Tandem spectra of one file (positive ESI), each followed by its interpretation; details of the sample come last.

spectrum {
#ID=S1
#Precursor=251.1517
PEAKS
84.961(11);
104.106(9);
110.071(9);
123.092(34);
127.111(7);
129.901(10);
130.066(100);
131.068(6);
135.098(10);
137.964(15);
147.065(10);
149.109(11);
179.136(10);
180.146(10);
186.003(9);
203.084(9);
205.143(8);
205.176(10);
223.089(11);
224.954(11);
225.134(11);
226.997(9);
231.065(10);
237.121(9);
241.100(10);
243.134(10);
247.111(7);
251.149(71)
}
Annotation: Fragments with one fitting formula: 130.066 C9H8N+, 123.092 C7H11N2+, 104.106 C5H14NO+. Often a marker: 130.066 (indole methylene); isomers are possible. It comes off at 203 s.

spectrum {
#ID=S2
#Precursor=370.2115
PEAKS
86.097(13) <C5H12N+>;
87.100(2);
132.052(3);
160.051(6) <C8H6N3O+>;
178.061(51) <C8H8N3O2+>;
179.063(6);
183.151(14);
184.156(3);
186.098(2);
188.046(11) <C9H6N3O2+>;
206.057(32) <C9H8N3O3+>;
207.061(5);
211.146(9) <C16H19+>;
212.149(2);
229.155(63) <C11H21N2O3+>;
230.159(11);
231.166(2);
242.141(3);
273.135(100);
274.140(13);
275.144(3);
301.130(79);
302.132(17);
303.138(2)
}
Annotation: Ion formula probably C21H28N3O3+. This ion alone may not settle the call. It comes off at 205 s.

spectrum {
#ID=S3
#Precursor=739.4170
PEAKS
160.052(7);
178.062(43) <C8H8N3O2+>;
179.066(4);
183.149(12) <C10H19N2O+>;
184.152(3);
188.043(10);
206.057(42);
207.058(5);
211.147(10) <C16H19+>;
212.148(3);
219.112(3);
229.155(76) <C11H21N2O3+>;
230.156(11);
255.131(3);
273.137(100);
274.138(16);
301.131(44);
302.130(6);
344.182(3);
398.184(48);
399.187(11);
439.294(34);
440.295(5);
483.274(8);
484.266(3);
511.266(20);
512.271(5);
739.419(3) <C37H55N8O8+ precursor>
}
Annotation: Ion C37H55N8O8+, likely [M+H]+ of C37H54N8O8; structure open. It comes off at 205 s.

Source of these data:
Species named by the depositors: Escherichia coli
MS platform: maXis 4G
Extract: solid-phase extraction, methanol eluate
Material: culture supernatant
Medium: tryptic soy broth
Title: AMG Bloom Attack
Repository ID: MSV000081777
